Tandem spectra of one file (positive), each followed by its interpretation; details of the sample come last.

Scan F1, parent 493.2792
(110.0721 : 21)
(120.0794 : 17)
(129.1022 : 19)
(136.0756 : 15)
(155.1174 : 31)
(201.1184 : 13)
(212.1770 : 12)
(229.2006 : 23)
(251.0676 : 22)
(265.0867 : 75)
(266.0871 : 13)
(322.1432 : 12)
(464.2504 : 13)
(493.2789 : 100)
[M+H]+ of C28H36N4O4; a weak lead is O=C1C2c3cc(ccc3OC2c2ccc(O)cc2)C2CC(O)=NCCCN1CCCCNCCCN2 or something close to it. This scan alone may not settle the call. Retention time: 200 s.
Possible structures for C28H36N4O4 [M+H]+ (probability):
- 0.31 O=C1C2c3cc(ccc3OC2c2ccc(O)cc2)C2CC(O)=NCCCN1CCCCNCCCN2
- 0.11 O=C1CC2NCCCNCCCCN(CCCN1)C(=O)C=Cc1ccc(O)c(c1)Oc1ccc2cc1
- 0.10 O=C1CC2NCCCNCCCCN(CCCN1)C(=O)C1c3c(cccc32)OC1c1ccc(O)cc1
- 0.05 O=C1CC2NCCCCNCCCN(CCCN1)C(=O)C1c3cc2ccc3OC1c1ccc(O)cc1
- 0.43 other
Annotated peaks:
- 120.0794 C8H10N+
- 129.1022 C6H13N2O+
- 136.0756 C8H10NO+
- 155.1174 C8H15N2O+
- 229.2006 C11H25N4O+
- 251.0676 C14H9N3O2+•
- 265.0867 C17H13O3+
- 322.1432 C20H20NO3+
- 464.2504 C27H34N3O4+ (CH3N lost)
- 493.2789 C28H37N4O4+ precursor

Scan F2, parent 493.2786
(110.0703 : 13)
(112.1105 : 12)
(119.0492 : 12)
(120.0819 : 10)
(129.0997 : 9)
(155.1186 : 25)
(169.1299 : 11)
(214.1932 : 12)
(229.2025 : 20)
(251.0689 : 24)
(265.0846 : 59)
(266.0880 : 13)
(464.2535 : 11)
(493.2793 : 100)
[M+H]+ of C28H36N4O4; a weak lead is O=C1C2c3cc(ccc3OC2c2ccc(O)cc2)C2CC(O)=NCCCN1CCCCNCCCN2 or something close to it. This scan alone may not settle the call. Retention time: 202 s.
Possible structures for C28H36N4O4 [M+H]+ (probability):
- 0.31 O=C1C2c3cc(ccc3OC2c2ccc(O)cc2)C2CC(O)=NCCCN1CCCCNCCCN2
- 0.11 O=C1CC2NCCCNCCCCN(CCCN1)C(=O)C=Cc1ccc(O)c(c1)Oc1ccc2cc1
- 0.10 O=C1CC2NCCCNCCCCN(CCCN1)C(=O)C1c3c(cccc32)OC1c1ccc(O)cc1
- 0.05 O=C1CC2NCCCCNCCCN(CCCN1)C(=O)C1c3cc2ccc3OC1c1ccc(O)cc1
- 0.43 other
Annotated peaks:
- 110.0703 C5H8N3+
- 119.0492 C8H7O+
- 229.2025 C11H25N4O+
- 251.0689 C16H11O3+
- 265.0846 C17H13O3+
- 464.2535 C27H34N3O4+ (CH3N lost)
- 493.2793 C28H37N4O4+ precursor

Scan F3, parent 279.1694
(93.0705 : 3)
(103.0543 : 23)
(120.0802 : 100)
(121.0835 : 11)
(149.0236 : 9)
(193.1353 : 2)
[M+H]+ of C15H22N2O3; a weak lead is 2-[[(2S)-2-amino-3-phenylpropanoyl]amino]hexanoic acid, CCCCC(NC(=O)C(N)Cc1ccccc1)C(=O)O or something close to it. Likely class: Carboxylic acids and derivatives. Retention time: 207 s.
Annotated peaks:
- 103.0543 C8H7+
- 120.0802 C8H10N+
- 149.0236 C8H5O3+

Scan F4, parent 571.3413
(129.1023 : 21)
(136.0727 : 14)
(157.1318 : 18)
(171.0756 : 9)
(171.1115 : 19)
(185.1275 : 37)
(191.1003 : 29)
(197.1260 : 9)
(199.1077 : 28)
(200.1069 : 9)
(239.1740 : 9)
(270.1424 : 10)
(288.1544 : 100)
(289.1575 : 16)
By mass alone: 171.0756 C7H11N2O3+, 129.1023 C6H13N2O+. Retention time: 214 s.

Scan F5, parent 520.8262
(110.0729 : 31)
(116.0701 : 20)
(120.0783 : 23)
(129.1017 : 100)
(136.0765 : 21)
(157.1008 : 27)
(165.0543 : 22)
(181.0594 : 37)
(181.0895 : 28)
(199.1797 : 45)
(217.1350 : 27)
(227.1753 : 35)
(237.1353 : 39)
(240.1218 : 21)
By mass alone: 157.1008 C12H13+, 116.0701 C5H10NO2+. Retention time: 221 s.

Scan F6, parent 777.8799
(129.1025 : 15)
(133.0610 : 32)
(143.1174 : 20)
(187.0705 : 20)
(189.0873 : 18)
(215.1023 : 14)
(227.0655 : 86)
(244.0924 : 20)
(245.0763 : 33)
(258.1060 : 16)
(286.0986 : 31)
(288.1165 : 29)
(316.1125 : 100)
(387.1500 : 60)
By mass alone: 129.1025 C6H13N2O+. Retention time: 225 s.

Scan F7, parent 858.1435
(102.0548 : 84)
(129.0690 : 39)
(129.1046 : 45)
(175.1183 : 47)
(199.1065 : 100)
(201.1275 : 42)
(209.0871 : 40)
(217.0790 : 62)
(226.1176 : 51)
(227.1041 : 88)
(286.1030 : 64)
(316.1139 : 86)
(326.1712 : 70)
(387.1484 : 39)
By mass alone: 129.0690 C10H9+, 102.0548 C4H8NO2+. Retention time: 232 s.

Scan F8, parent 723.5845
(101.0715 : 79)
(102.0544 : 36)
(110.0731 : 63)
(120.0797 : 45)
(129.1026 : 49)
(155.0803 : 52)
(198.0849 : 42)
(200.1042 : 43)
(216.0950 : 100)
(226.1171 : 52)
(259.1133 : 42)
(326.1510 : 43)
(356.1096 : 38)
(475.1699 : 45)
By mass alone: 129.1026 C6H13N2O+, 102.0544 C4H8NO2+, 101.0715 C4H9N2O+. Retention time: 241 s.

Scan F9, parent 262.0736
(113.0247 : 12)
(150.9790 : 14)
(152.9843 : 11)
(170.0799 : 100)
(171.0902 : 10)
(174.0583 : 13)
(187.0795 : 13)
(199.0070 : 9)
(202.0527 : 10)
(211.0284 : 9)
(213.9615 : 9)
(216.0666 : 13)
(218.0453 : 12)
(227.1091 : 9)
Mass differences fit C2H4O2 to 202.0527. Ranked ion formulas (unconfirmed): C10H16NO5S+ (score 0.21, explains 42%). Retention time: 245 s.

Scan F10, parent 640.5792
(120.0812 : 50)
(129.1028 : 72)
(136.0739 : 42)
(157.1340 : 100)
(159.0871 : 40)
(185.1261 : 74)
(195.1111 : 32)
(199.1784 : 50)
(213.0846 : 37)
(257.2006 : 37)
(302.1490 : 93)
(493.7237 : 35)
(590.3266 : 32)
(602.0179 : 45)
By mass alone: 157.1340 C8H17N2O+, 129.1028 C6H13N2O+, 120.0812 C8H10N+. Often a marker: 120.0812 (phenylalanine immonium); isomers are possible. Retention time: 261 s.

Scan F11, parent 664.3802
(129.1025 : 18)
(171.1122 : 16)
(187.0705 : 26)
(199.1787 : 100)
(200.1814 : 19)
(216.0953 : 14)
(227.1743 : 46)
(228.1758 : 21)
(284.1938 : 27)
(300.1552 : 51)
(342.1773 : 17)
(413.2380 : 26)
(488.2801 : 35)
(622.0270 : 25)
By mass alone: 129.1025 C6H13N2O+. Retention time: 272 s.

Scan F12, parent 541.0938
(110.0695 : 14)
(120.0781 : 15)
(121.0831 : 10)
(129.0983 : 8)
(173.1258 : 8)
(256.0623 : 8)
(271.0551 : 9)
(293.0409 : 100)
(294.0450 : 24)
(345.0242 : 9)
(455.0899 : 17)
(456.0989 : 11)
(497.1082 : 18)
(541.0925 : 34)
Likely formula C24H22O13 ([M+Na]+, ion C24H22NaO13+). Retention time: 275 s.
Possible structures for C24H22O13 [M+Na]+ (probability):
- 0.15 Malonylgenistin, O=C(O)CC(=O)OCC1OC(Oc2cc(O)c3c(=O)c(-c4ccc(O)cc4)coc3c2)C(O)C(O)C1O
- 0.07 O=C(O)CC(=O)OCC1OC(Oc2cc(O)c3c(=O)cc(-c4ccc(O)cc4)oc3c2)C(O)C(O)C1O
- 0.06 O=C(O)CC(=O)OCC1OC(Oc2cc(O)c3c(=O)c(-c4ccccc4O)coc3c2)C(O)C(O)C1O
- 0.04 O=C(O)CC(=O)OCC1OC(Oc2ccc(O)c3c(=O)c(-c4ccc(O)cc4)coc23)C(O)C(O)C1O
- 0.03 O=C(O)CC(=O)OCC1OC(Oc2ccc3occ(-c4ccc(O)cc4)c(=O)c3c2O)C(O)C(O)C1O
- 0.65 other
Annotated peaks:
- 293.0409 C15H10NaO5+
- 345.0242 C16H9O9+
- 456.0989 C21H21NaO10+•
- 541.0925 C24H22NaO13+ precursor

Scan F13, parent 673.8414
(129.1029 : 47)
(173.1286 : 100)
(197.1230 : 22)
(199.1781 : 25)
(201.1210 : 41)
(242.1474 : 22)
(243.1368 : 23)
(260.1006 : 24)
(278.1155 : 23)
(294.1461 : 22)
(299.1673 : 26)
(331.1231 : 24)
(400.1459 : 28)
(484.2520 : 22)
By mass alone: 129.1029 C6H13N2O+. Retention time: 278 s.

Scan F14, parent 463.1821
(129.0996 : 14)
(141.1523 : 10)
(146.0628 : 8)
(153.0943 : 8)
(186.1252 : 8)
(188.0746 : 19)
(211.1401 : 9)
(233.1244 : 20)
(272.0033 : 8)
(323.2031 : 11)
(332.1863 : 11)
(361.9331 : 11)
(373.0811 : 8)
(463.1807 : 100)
Composition C24H28N2NaO6+; not identified further. This ion alone may not settle the call. Retention time: 294 s.

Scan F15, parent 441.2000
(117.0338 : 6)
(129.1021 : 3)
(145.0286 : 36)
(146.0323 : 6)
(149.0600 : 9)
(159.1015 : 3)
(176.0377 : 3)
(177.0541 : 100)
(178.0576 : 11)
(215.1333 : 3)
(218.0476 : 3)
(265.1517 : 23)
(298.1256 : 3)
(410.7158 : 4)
[M+H]+ of C24H28N2O6, probably Diferuloyl putrescine, COc1cc(C=CC(=O)NCCCCNC(=O)C=Cc2ccc(O)c(OC)c2)ccc1O. Likely class: Cinnamic acids and derivatives. Retention time: 304 s.
Possible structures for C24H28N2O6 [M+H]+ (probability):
- 0.80 Diferuloyl putrescine, COc1cc(C=CC(=O)NCCCCNC(=O)C=Cc2ccc(O)c(OC)c2)ccc1O
- 0.20 other
Annotated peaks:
- 117.0338 C8H5O+
- 145.0286 C9H5O2+
- 149.0600 C9H9O2+
- 177.0541 C10H9O3+ feruloyl acylium

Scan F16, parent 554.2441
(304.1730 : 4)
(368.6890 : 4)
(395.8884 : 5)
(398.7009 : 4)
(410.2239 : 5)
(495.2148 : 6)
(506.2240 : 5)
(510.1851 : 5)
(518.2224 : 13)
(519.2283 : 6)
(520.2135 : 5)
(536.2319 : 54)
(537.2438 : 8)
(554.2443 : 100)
Mass differences fit H2O to 536.2319, 2 H2O to 518.2224. Retention time: 305 s.

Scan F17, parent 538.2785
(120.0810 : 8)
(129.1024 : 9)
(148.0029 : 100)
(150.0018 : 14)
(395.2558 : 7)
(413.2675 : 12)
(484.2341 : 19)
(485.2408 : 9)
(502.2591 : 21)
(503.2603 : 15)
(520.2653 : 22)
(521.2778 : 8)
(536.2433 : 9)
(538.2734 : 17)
[M+Na]+ of C26H45NO7S; a weak lead is Taurocholic acid, CC(CCC(=O)NCCS(=O)(=O)O)C1CCC2C3C(O)CC4CC(O)CCC4(C)C3CC(O)C12C or something close to it. Likely class: Steroids and steroid derivatives. Retention time: 307 s.
Possible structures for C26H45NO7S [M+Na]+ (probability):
- 0.07 CC(CCC(=O)NCCS(=O)(=O)O)C1CCC2C3(O)CCC4CC(O)CCC4(C)C3CC(O)C12C
- 0.06 CC(CCC(=O)NCCS(=O)(=O)O)C1CCC2C3CC(O)C4CC(O)CCC4(C)C3CC(O)C12C
- 0.06 Taurocholic acid, CC(CCC(=O)NCCS(=O)(=O)O)C1CCC2C3C(O)CC4CC(O)CCC4(C)C3CC(O)C12C
- 0.06 taurohyocholic acid, CC(CCC(=O)NCCS(=O)(=O)O)C1CCC2C3C(O)C(O)C4CC(O)CCC4(C)C3CCC12C
- 0.75 other
Annotated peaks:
- 120.0810 C8H10N+
- 150.0018 C3H4NO6+
- 520.2653 C26H43NNaO6S+ (H2O lost)
- 538.2734 C26H45NNaO7S+ precursor

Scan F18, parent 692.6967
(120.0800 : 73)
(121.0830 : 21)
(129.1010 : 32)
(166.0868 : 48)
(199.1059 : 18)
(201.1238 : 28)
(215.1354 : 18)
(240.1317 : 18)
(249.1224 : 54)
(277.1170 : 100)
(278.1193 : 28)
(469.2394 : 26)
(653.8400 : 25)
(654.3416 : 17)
By mass alone: 166.0868 C9H12NO2+, 120.0800 C8H10N+. Often a marker: 120.0800 (phenylalanine immonium); isomers are possible. Retention time: 307 s.

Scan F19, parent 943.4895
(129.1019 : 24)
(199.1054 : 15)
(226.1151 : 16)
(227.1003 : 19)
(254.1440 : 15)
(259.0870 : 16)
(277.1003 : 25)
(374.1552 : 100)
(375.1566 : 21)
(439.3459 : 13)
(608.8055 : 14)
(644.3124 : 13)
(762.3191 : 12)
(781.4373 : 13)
Mass differences fit C6H10O5 to 781.4373. Retention time: 308 s.

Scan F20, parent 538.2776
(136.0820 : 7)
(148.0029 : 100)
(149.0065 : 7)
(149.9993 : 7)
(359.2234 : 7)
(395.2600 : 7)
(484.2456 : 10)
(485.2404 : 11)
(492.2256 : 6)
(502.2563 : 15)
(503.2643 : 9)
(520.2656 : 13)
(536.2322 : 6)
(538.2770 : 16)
Likely formula C26H45NO7S ([M+Na]+, ion C26H45NNaO7S+). Likely class: Steroids and steroid derivatives. Retention time: 308 s.
Possible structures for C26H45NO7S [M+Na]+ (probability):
- 0.10 taurohyocholic acid, CC(CCC(=O)NCCS(=O)(=O)O)C1CCC2C3C(O)C(O)C4CC(O)CCC4(C)C3CCC12C
- 0.04 CC(CCC(=O)NCCS(=O)(=O)O)C1CCC2C3(O)CCC4CC(O)CCC4(C)C3CC(O)C12C
- 0.86 other
Annotated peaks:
- 520.2656 C26H43NNaO6S+ (H2O lost)
- 538.2770 C26H45NNaO7S+ precursor

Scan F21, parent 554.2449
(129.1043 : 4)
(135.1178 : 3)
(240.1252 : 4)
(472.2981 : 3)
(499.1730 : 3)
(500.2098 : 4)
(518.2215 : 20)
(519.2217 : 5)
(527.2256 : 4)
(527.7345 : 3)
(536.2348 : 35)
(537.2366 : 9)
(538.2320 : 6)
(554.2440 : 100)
Mass differences fit H2O to 536.2348, 2 H2O to 518.2215. Retention time: 312 s.

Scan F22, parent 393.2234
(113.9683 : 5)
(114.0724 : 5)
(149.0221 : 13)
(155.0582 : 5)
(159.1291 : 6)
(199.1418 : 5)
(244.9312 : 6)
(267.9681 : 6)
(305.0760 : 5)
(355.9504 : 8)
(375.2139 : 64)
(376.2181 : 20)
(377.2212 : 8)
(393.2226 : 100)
Likely formula C20H34O6 ([M+Na]+, ion C20H34NaO6+). Retention time: 320 s.
Possible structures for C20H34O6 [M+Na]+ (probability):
- 0.23 6-keto-PGF1a, CCCCCC(O)C=CC1C(O)CC(O)C1CC(=O)CCCCC(=O)O
- 0.77 other
Annotated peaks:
- 149.0221 C8H5O3+
- 375.2139 C20H32NaO5+ (H2O lost)
- 393.2226 C20H34NaO6+ precursor

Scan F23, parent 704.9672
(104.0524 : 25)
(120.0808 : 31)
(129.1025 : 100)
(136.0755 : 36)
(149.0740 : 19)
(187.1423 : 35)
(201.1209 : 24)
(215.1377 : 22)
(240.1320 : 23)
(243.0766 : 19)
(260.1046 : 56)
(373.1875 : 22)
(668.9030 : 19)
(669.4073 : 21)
By mass alone: 129.1025 C6H13N2O+, 120.0808 C8H10N+. Often a marker: 120.0808 (phenylalanine immonium); isomers are possible. Retention time: 327 s.

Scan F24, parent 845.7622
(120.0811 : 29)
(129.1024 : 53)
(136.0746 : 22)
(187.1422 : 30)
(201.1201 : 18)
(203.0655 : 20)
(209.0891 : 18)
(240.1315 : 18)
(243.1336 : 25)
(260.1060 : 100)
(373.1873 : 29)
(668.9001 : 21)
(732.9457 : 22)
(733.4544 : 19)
By mass alone: 129.1024 C6H13N2O+, 120.0811 C8H10N+. Often a marker: 120.0811 (phenylalanine immonium); isomers are possible. Retention time: 330 s.

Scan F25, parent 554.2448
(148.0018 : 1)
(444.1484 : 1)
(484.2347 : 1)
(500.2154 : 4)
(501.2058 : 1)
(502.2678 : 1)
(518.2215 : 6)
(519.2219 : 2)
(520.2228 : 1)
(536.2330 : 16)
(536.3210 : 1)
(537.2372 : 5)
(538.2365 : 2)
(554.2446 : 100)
Mass differences fit H2O to 536.2330, 2 H2O to 518.2215, 3 H2O to 500.2154. Retention time: 347 s.

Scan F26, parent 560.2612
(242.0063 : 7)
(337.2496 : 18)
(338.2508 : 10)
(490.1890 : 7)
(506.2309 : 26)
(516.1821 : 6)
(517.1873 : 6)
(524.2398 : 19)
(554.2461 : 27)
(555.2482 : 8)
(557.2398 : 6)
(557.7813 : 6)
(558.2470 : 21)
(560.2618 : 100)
Mass differences fit 2 H2O to 524.2398, 3 H2O to 506.2309. Retention time: 349 s.

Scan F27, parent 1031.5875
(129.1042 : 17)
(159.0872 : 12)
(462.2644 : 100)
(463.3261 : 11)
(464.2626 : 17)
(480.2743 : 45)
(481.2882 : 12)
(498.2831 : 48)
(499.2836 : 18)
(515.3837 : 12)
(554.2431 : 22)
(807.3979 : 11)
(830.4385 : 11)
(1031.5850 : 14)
Ion formula probably C52H91N2O14S2+. Retention time: 354 s.
Annotated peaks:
- 807.3979 C39H67O13S2+
- 1031.5850 C52H91N2O14S2+ precursor

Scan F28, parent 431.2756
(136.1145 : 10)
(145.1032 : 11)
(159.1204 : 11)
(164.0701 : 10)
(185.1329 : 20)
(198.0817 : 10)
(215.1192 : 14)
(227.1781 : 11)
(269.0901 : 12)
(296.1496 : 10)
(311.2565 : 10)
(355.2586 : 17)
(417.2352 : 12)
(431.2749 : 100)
Composition C24H40NaO5+; not identified further. This scan alone may not settle the call. Retention time: 372 s.

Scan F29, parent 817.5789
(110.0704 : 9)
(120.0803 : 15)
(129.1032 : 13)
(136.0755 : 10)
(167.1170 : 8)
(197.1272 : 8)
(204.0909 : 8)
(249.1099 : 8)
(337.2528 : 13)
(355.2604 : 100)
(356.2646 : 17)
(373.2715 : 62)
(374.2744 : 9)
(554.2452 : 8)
By mass alone: 120.0803 C8H10N+, 110.0704 C5H8N3+. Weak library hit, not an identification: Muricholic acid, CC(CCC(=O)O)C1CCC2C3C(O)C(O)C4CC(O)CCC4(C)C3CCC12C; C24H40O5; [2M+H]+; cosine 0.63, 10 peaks. Retention time: 374 s.

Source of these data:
Species: Mus musculus
Mass spectrometer: maXis
Preparation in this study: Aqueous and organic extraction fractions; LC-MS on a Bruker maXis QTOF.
Extract: aqueous
Title: Mouse dataset
Repository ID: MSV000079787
